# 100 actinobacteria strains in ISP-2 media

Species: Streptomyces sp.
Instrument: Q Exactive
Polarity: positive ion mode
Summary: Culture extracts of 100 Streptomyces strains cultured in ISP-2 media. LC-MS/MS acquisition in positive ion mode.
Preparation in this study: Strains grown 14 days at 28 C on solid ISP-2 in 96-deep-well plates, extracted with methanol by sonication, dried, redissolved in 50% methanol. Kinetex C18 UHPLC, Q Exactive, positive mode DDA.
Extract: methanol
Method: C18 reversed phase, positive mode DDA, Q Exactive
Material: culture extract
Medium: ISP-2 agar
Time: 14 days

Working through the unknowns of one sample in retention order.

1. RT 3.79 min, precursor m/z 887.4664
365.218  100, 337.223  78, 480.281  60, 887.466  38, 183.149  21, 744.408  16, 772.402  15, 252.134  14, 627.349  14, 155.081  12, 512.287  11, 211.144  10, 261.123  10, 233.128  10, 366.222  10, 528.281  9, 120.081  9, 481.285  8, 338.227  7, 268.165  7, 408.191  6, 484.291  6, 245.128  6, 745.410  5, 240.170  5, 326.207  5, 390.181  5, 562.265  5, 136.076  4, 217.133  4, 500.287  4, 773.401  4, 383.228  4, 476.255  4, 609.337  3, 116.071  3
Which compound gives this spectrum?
C46H63N8O10+; most likely C46H62N8O10 as [M+H]+. No structure assigned. (p = 0.78).
Possible structures for C46H62N8O10 [M+H]+ (probability): CCC(C)C(NC(=O)C1CCCN1C(=O)CNC(=O)C1CCCN1C(=O)C(Cc1ccccc1)NC(=O)C1CCCN1C(=O)C(N)Cc1ccc(O)cc1)C(=O)N1CCCC1C(=O)O, p=0.30; CC(C)CC(NC(=O)C1CCCN1C(=O)CNC(=O)C1CCCN1C(=O)C(Cc1ccccc1)NC(=O)C1CCCN1C(=O)C(N)Cc1ccc(O)cc1)C(=O)N1CCCC1C(=O)O (in silico), p=0.03; other, p=0.67
Peaks: 120.081 C8H10N+; 136.076 C8H10NO+; 155.081 C7H11N2O2+; 183.149 C10H19N2O+; 211.144 C11H19N2O2+; 217.133 C13H17N2O+; 233.128 C13H17N2O2+; 240.170 C12H22N3O2+; 245.128 C14H17N2O2+; 252.134 C12H18N3O3+; 261.123 C14H17N2O3+; 268.165 C13H22N3O3+; 408.191 C23H26N3O4+; 887.466 C46H63N8O10+ (precursor)

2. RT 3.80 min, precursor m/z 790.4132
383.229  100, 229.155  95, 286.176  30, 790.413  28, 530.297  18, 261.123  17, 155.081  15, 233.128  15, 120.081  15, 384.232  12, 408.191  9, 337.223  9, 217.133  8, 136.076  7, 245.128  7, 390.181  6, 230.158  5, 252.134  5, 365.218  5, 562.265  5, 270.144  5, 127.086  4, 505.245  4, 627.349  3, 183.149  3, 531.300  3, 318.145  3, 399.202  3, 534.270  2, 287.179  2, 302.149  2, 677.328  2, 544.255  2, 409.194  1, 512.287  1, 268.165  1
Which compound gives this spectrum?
Likely CCC(C)C(NC(=O)C1CCCN1C(=O)CNC(=O)C1CCCN1C(=O)C(Cc1ccccc1)NC(=O)C1CCCN1C(=O)C(N)Cc1ccc(O)cc1)C(=O)O or a close isomer (C41H55N7O9, [M+H]+). (p = 0.73).
Possible structures for C41H55N7O9 [M+H]+ (probability): CCC(C)C(NC(=O)C1CCCN1C(=O)CNC(=O)C1CCCN1C(=O)C(Cc1ccccc1)NC(=O)C1CCCN1C(=O)C(N)Cc1ccc(O)cc1)C(=O)O, p=0.73; other, p=0.27
Peaks: 120.081 C8H10N+; 127.086 C6H11N2O+; 136.076 C8H10NO+; 155.081 C7H11N2O2+; 217.133 C13H17N2O+; 229.155 C11H21N2O3+; 233.128 C13H17N2O2+; 245.128 C14H17N2O2+; 252.134 C12H18N3O3+; 261.123 C14H17N2O3+; 270.144 C12H20N3O4+; 286.176 C13H24N3O4+; 390.181 C23H24N3O3+; 530.297 C27H40N5O6+; 790.413 C41H56N7O9+ (precursor)

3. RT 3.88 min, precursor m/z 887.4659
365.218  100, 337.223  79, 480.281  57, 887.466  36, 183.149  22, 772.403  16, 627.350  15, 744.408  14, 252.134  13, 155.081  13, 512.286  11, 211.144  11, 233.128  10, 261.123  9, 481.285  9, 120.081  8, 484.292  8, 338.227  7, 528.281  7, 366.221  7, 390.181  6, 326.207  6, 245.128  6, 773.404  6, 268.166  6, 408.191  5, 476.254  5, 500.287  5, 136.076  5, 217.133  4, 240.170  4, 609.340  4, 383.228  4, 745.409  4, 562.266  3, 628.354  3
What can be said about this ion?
C46H63N8O10+; most likely C46H62N8O10 as [M+H]+. No structure assigned. (p = 0.78).
Possible structures for C46H62N8O10 [M+H]+ (probability): CCC(C)C(NC(=O)C1CCCN1C(=O)CNC(=O)C1CCCN1C(=O)C(Cc1ccccc1)NC(=O)C1CCCN1C(=O)C(N)Cc1ccc(O)cc1)C(=O)N1CCCC1C(=O)O, p=0.30; CC(C)CC(NC(=O)C1CCCN1C(=O)CNC(=O)C1CCCN1C(=O)C(Cc1ccccc1)NC(=O)C1CCCN1C(=O)C(N)Cc1ccc(O)cc1)C(=O)N1CCCC1C(=O)O (in silico), p=0.03; other, p=0.67
Peaks: 120.081 C8H10N+; 136.076 C8H10NO+; 155.081 C7H11N2O2+; 183.149 C10H19N2O+; 211.144 C11H19N2O2+; 217.133 C13H17N2O+; 233.128 C13H17N2O2+; 245.128 C14H17N2O2+; 252.134 C12H18N3O3+; 261.123 C14H17N2O3+; 268.166 C13H22N3O3+; 887.466 C46H63N8O10+ (precursor)

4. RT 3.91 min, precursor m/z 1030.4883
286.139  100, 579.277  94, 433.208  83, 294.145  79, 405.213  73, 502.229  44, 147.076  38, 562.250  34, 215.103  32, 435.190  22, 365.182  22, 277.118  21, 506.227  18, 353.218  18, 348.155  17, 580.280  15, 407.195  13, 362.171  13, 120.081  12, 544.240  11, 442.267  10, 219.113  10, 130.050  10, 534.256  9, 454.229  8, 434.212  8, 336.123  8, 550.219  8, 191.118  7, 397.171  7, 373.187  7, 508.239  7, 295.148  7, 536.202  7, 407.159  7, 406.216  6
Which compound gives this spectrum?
Low-mass fragments fit 147.076 C5H11N2O3+, 130.050 C5H8NO3+, 120.081 C8H10N+. No formula scored well. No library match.

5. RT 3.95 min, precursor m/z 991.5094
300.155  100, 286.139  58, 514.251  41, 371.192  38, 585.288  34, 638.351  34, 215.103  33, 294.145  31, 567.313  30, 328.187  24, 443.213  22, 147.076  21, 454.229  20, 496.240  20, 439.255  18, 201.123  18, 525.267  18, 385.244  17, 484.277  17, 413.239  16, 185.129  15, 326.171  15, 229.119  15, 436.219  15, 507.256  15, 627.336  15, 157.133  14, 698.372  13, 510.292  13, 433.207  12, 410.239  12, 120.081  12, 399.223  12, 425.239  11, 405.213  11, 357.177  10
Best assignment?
Low-mass fragments fit 147.076 C5H11N2O3+, 120.081 C8H10N+. No formula scored well. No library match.

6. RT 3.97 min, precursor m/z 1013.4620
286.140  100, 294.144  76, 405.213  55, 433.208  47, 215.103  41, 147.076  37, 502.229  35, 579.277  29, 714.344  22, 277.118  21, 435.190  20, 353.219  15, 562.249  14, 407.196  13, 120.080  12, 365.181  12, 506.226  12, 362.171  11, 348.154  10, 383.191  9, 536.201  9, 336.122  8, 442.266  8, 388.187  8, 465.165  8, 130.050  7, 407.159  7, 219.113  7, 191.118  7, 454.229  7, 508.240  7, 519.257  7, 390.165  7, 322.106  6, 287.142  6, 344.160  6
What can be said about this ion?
Low-mass fragments fit 147.076 C5H11N2O3+, 130.050 C5H8NO3+, 120.080 C8H10N+. No formula scored well. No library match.

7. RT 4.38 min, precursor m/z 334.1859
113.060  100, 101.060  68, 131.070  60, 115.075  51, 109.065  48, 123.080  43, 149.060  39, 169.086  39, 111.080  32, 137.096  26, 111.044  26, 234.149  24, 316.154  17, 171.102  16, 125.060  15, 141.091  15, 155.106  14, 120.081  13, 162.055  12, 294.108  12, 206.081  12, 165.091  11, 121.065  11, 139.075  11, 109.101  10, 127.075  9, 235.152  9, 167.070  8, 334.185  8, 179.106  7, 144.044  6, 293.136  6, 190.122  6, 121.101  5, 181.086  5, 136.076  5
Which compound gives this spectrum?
Tentative composition C15H28NO7+. (p = 0.88).
Peaks: 101.060 C5H9O2+; 109.065 C7H9O+; 109.101 C8H13+; 111.044 C6H7O2+; 111.080 C7H11O+; 113.060 C6H9O2+; 115.075 C6H11O2+; 121.065 C8H9O+; 121.101 C9H13+; 123.080 C8H11O+; 125.060 C7H9O2+; 127.075 C7H11O2+; 131.070 C6H11O3+; 137.096 C9H13O+; 139.075 C8H11O2+; 141.091 C8H13O2+; 149.060 C9H9O2+; 155.106 C9H15O2+; 162.055 C9H8NO2+; 165.091 C10H13O2+; 167.070 C9H11O3+; 169.086 C9H13O3+; 171.102 C9H15O3+; 179.106 C11H15O2+; 181.086 C10H13O3+; 190.122 C12H16NO+; 234.149 C14H20NO2+; 334.185 C15H28NO7+ (precursor)

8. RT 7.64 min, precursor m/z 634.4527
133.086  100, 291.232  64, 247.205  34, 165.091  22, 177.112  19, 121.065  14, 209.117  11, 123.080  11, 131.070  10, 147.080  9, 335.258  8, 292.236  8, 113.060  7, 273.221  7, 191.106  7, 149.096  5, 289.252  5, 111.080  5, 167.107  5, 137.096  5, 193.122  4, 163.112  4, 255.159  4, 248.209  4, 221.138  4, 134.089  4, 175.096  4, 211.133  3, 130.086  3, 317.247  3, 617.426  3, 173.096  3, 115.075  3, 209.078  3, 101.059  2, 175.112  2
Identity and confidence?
Tentatively Nonoxynol-9, CCCCCCCCCc1ccc(OCCOCCOCCOCCOCCOCCOCCOCCOCCO)cc1 (C33H60O10, [M+NH4]+). Class: Phenol ethers. (p = 0.64).
Possible structures for C33H60O10 [M+NH4]+ (probability): Nonoxynol-9, CCCCCCCCCc1ccc(OCCOCCOCCOCCOCCOCCOCCOCCOCCO)cc1, p=0.64; CCC(C)CC(C)(CC)c1ccc(OCCOCCOCCOCCOCCOCCOCCOCCOCCO)cc1, p=0.06; CCC(C)CCC(CC)c1ccc(OCCOCCOCCOCCOCCOCCOCCOCCOCCO)cc1, p=0.05; CCCCCCC(C)(C)c1ccc(OCCOCCOCCOCCOCCOCCOCCOCCOCCO)cc1, p=0.04; other, p=0.21
Peaks: 111.080 C7H11O+; 113.060 C6H9O2+; 121.065 C8H9O+; 123.080 C8H11O+; 131.070 C6H11O3+; 133.086 C6H13O3+; 137.096 C9H13O+; 147.080 C10H11O+; 149.096 C10H13O+; 163.112 C11H15O+; 165.091 C10H13O2+; 167.107 C10H15O2+; 177.112 C8H17O4+; 191.106 C12H15O2+; 193.122 C12H17O2+; 209.117 C12H17O3+; 247.205 C17H27O+; 255.159 C14H23O4+; 273.221 C19H29O+; 289.252 C20H33O+; 291.232 C19H31O2+; 335.258 C21H35O3+

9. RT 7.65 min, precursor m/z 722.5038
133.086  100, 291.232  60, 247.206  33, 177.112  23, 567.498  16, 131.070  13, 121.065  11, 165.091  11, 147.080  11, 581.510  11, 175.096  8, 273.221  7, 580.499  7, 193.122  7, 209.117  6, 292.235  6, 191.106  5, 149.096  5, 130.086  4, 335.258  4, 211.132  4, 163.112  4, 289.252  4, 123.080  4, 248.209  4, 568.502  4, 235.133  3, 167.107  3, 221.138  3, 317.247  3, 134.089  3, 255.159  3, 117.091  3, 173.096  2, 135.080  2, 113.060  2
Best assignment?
Tentatively CCCCCCCCCc1ccc(OCCOCCOCCOCCOCCOCCOCCOCCOCCOCCOCCO)cc1 or a related isomer (C37H68O12, [M+NH4]+). Class: Phenol ethers. (p = 0.53).
Possible structures for C37H68O12 [M+NH4]+ (probability): CCCCCCCCCc1ccc(OCCOCCOCCOCCOCCOCCOCCOCCOCCOCCOCCO)cc1, p=0.39; CCCCCCC(C)(C)c1ccc(OCCOCCOCCOCCOCCOCCOCCOCCOCCOCCOCCO)cc1, p=0.05; CCC(C)CCC(CC)c1ccc(OCCOCCOCCOCCOCCOCCOCCOCCOCCOCCOCCO)cc1, p=0.05; CCCCCC(C)(CC)c1ccc(OCCOCCOCCOCCOCCOCCOCCOCCOCCOCCOCCO)cc1, p=0.04; other, p=0.47
Peaks: 121.065 C8H9O+; 131.070 C6H11O3+; 133.086 C6H13O3+; 147.080 C10H11O+; 149.096 C10H13O+; 165.091 C10H13O2+; 175.096 C8H15O4+; 177.112 C8H17O4+; 191.106 C12H15O2+; 193.122 C12H17O2+; 209.117 C12H17O3+; 211.132 C12H19O3+; 247.206 C17H27O+; 273.221 C19H29O+; 291.232 C19H31O2+; 335.258 C21H35O3+; 567.498 C35H67O5+

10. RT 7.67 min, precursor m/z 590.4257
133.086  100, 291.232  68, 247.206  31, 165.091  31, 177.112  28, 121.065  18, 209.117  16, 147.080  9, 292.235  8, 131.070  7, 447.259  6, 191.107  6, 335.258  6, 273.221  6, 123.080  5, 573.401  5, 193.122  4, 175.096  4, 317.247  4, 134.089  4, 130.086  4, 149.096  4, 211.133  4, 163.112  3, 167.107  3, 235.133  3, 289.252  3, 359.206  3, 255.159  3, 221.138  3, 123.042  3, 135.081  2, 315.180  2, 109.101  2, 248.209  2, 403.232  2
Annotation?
Tentatively CCCCCCCCCc1ccc(OCCOCCOCCOCCOCCOCCOCCOCCO)cc1 or a related isomer (C31H56O9, [M+NH4]+). (p = 0.52).
Possible structures for C31H56O9 [M+NH4]+ (probability): CCCCCCCCCc1ccc(OCCOCCOCCOCCOCCOCCOCCOCCO)cc1, p=0.32; CCCCCCC(C)(C)c1ccc(OCCOCCOCCOCCOCCOCCOCCOCCO)cc1, p=0.06; CCC(C)CCC(CC)c1ccc(OCCOCCOCCOCCOCCOCCOCCOCCO)cc1, p=0.04; CCCCC(CCCC)c1ccc(OCCOCCOCCOCCOCCOCCOCCOCCO)cc1, p=0.04; CCCCCC(C)(CC)c1ccc(OCCOCCOCCOCCOCCOCCOCCOCCO)cc1, p=0.03; other, p=0.51
Peaks: 121.065 C8H9O+; 123.080 C8H11O+; 131.070 C6H11O3+; 147.080 C10H11O+; 165.091 C10H13O2+; 175.096 C8H15O4+; 191.107 C12H15O2+; 193.122 C12H17O2+; 209.117 C12H17O3+; 247.206 C17H27O+; 273.221 C19H29O+; 291.232 C19H31O2+; 447.259 C22H39O9+; 573.401 C31H57O9+ (loss of NH3)

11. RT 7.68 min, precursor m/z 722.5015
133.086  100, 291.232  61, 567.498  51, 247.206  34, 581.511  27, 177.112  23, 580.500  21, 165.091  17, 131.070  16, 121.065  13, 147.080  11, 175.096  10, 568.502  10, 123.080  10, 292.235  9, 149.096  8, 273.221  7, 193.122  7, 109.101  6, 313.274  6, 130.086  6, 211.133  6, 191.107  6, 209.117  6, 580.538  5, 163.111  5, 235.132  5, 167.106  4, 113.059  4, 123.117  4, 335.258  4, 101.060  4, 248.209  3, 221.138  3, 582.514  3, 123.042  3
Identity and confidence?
Tentatively CCCCCCCCCc1ccc(OCCOCCOCCOCCOCCOCCOCCOCCOCCOCCOCCO)cc1 or a related isomer (C37H68O12, [M+NH4]+). (p = 0.52).
Possible structures for C37H68O12 [M+NH4]+ (probability): CCCCCCCCCc1ccc(OCCOCCOCCOCCOCCOCCOCCOCCOCCOCCOCCO)cc1, p=0.39; CCCCCCC(C)(C)c1ccc(OCCOCCOCCOCCOCCOCCOCCOCCOCCOCCOCCO)cc1, p=0.05; CCC(C)CCC(CC)c1ccc(OCCOCCOCCOCCOCCOCCOCCOCCOCCOCCOCCO)cc1, p=0.05; CCCCCC(C)(CC)c1ccc(OCCOCCOCCOCCOCCOCCOCCOCCOCCOCCOCCO)cc1, p=0.04; other, p=0.47
Peaks: 109.101 C8H13+; 113.059 C6H9O2+; 121.065 C8H9O+; 123.080 C8H11O+; 131.070 C6H11O3+; 133.086 C6H13O3+; 147.080 C10H11O+; 149.096 C10H13O+; 163.111 C11H15O+; 165.091 C10H13O2+; 167.106 C10H15O2+; 175.096 C8H15O4+; 177.112 C8H17O4+; 191.107 C12H15O2+; 193.122 C12H17O2+; 209.117 C12H17O3+; 211.133 C12H19O3+; 235.132 C14H19O3+; 247.206 C17H27O+; 273.221 C19H29O+; 291.232 C19H31O2+; 313.274 C19H37O3+; 567.498 C35H67O5+

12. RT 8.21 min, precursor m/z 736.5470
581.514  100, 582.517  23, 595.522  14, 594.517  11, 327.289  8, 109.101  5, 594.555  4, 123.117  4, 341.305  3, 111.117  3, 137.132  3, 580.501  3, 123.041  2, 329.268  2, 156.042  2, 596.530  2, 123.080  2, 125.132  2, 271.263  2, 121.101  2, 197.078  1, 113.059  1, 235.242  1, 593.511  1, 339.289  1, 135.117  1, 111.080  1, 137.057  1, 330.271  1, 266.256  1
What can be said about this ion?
Tentative composition C39H79NO9P+. (p = 0.74).
Peaks: 109.101 C8H13+; 327.289 C20H39O3+; 581.514 C36H69O5+; 595.522 C37H72O3P+

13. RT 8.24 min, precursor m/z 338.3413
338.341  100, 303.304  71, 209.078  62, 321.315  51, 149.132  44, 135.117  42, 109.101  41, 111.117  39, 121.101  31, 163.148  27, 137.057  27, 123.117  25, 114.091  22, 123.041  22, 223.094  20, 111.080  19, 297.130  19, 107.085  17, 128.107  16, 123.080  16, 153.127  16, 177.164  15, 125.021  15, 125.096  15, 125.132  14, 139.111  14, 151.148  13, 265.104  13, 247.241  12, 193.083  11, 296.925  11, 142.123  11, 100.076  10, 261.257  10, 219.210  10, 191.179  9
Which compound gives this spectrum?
Tentatively the lipid FA 22:1 amide (C22H43NO, [M+H]+). (p = 0.58).
Peaks: 100.076 C5H10NO+; 107.085 C8H11+; 109.101 C8H13+; 111.080 C7H11O+; 111.117 C8H15+; 114.091 C6H12NO+; 121.101 C9H13+; 123.080 C8H11O+; 123.117 C9H15+; 125.096 C8H13O+; 125.132 C9H17+; 128.107 C7H14NO+; 135.117 C10H15+; 139.111 C9H15O+; 142.123 C8H16NO+; 149.132 C11H17+; 151.148 C11H19+; 153.127 C10H17O+; 163.148 C12H19+; 177.164 C13H21+; 261.257 C19H33+ (loss of C3H11NO); 303.304 C22H39+ (loss of H2O + NH3); 321.315 C22H41O+ (loss of NH3); 338.341 C22H44NO+ (precursor)

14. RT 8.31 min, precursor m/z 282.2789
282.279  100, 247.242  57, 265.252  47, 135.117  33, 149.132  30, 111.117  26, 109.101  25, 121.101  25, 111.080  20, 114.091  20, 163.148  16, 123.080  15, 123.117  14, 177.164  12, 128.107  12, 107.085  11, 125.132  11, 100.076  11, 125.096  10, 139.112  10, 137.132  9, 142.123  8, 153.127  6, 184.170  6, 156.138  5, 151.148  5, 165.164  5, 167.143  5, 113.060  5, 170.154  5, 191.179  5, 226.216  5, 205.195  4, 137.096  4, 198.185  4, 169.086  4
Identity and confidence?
Tentatively the lipid FA 18:1 amide (C18H35NO, [M+H]+). (p = 0.52).
Peaks: 100.076 C5H10NO+; 107.085 C8H11+; 109.101 C8H13+; 111.080 C7H11O+; 111.117 C8H15+; 114.091 C6H12NO+; 121.101 C9H13+; 123.080 C8H11O+; 123.117 C9H15+; 125.096 C8H13O+; 125.132 C9H17+; 128.107 C7H14NO+; 135.117 C10H15+; 137.096 C9H13O+; 137.132 C10H17+; 139.112 C9H15O+; 142.123 C8H16NO+; 149.132 C11H17+; 151.148 C11H19+; 153.127 C10H17O+; 156.138 C9H18NO+; 165.164 C12H21+; 167.143 C11H19O+; 170.154 C10H20NO+; 184.170 C11H22NO+ (loss of C7H14); 198.185 C12H24NO+ (loss of C6H12); 205.195 C15H25+ (loss of C3H11NO); 226.216 C14H28NO+ (loss of C4H8); 247.242 C18H31+ (loss of H2O + NH3); 265.252 C18H33O+ (loss of NH3); 282.279 C18H36NO+ (precursor)

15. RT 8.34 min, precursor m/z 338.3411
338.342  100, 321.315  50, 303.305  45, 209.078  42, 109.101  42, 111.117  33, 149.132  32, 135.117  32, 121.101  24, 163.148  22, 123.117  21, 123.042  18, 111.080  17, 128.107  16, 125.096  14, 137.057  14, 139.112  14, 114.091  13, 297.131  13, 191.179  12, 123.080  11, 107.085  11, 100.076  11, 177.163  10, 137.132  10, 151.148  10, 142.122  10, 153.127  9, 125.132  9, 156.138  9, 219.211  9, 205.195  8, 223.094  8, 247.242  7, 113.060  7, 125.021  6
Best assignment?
Tentatively the lipid FA 22:1 amide (C22H43NO, [M+H]+). (p = 0.59).
Peaks: 100.076 C5H10NO+; 107.085 C8H11+; 109.101 C8H13+; 111.080 C7H11O+; 111.117 C8H15+; 114.091 C6H12NO+; 121.101 C9H13+; 123.080 C8H11O+; 123.117 C9H15+; 125.096 C8H13O+; 125.132 C9H17+; 128.107 C7H14NO+; 135.117 C10H15+; 137.132 C10H17+; 139.112 C9H15O+; 142.122 C8H16NO+; 149.132 C11H17+; 151.148 C11H19+; 153.127 C10H17O+; 156.138 C9H18NO+; 163.148 C12H19+; 177.163 C13H21+; 303.305 C22H39+ (loss of H2O + NH3); 321.315 C22H41O+ (loss of NH3); 338.342 C22H44NO+ (precursor)

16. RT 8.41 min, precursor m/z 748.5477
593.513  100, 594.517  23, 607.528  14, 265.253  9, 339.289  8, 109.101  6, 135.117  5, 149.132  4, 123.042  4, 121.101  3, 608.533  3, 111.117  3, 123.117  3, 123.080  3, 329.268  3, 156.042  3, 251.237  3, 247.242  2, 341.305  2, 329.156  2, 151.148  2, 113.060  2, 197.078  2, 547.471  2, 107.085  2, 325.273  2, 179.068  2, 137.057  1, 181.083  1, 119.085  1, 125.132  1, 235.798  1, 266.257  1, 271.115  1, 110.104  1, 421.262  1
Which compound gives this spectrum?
Tentative composition C40H79NO9P+. (p = 0.53).
Peaks: 109.101 C8H13+; 135.117 C10H15+; 265.253 C18H33O+; 339.289 C21H39O3+; 593.513 C37H69O5+; 607.528 C38H71O5+
